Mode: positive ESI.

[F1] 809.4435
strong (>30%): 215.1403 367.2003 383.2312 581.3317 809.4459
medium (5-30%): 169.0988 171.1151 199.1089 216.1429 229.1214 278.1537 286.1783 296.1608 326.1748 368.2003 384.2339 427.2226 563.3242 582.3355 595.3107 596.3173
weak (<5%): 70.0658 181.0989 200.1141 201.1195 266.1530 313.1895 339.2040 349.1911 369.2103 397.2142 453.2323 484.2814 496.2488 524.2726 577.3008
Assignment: Ion formula probably C37H61N8O12+. RT = 3.0 min.
Peaks:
  809.4459: precursor
  278.1537: C19H20NO+
  215.1403: C10H19N2O3+
  199.1089: C9H15N2O3+
  181.0989: C9H13N2O2+
  169.0988: C8H13N2O2+

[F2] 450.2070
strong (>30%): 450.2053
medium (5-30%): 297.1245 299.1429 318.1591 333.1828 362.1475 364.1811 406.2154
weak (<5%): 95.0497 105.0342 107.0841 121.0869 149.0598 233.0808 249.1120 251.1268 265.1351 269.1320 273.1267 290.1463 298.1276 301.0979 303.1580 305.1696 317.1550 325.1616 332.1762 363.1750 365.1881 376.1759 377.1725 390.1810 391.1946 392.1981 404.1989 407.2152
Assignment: Losses from the precursor: CO2 to 406.2154, CH2O2 to 404.1989. Tentative formulas, best first: C22H32N3O5S+ (score 0.45, explains 92%); C25H28N3O5+ (score 0.09, explains 92%). RT = 4.1 min

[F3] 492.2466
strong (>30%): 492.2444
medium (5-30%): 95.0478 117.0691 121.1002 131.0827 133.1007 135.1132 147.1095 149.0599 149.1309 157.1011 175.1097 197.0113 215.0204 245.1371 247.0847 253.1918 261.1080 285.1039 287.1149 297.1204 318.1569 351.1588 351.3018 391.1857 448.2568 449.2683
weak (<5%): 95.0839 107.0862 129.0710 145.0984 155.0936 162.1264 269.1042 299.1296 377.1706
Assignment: Ion formula probably C22H38NO11+. A better scan would help confirm this. RT = 4.9 min.
Peaks:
  492.2444: precursor
  448.2568: C21H38NO9+ (CO2 lost)
  318.1569: C14H24NO7+ (C8H14O4 lost)
  297.1204: C11H21O9+ (C11H17NO2 lost)
  287.1149: C13H19O7+
  269.1042: C13H17O6+
  245.1371: C12H21O5+
  215.0204: C8H7O7+
  157.1011: C12H13+
  149.0599: C9H9O2+
  133.1007: C10H13+
  129.0710: C10H9+
  121.1002: C9H13+
  117.0691: C9H9+
  107.0862: C8H11+
  95.0478: C6H7O+

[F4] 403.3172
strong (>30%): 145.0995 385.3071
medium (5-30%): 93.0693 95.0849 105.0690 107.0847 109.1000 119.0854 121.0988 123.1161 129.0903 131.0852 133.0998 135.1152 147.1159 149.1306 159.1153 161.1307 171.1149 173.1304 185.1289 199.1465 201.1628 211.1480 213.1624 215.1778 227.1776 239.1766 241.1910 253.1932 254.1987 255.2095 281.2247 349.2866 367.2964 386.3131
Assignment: Ion formula probably C26H43O3+. A better scan would help confirm this. RT = 5.1 min

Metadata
Organism or sample type: Homo sapiens
Mass spectrometer: maXis
Preparation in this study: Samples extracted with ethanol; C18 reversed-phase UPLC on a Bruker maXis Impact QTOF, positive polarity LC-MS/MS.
Clinical group: healthy late preterm infant
Method: C18 RP-UPLC maXis Impact positive mode
Material: feces
Keywords: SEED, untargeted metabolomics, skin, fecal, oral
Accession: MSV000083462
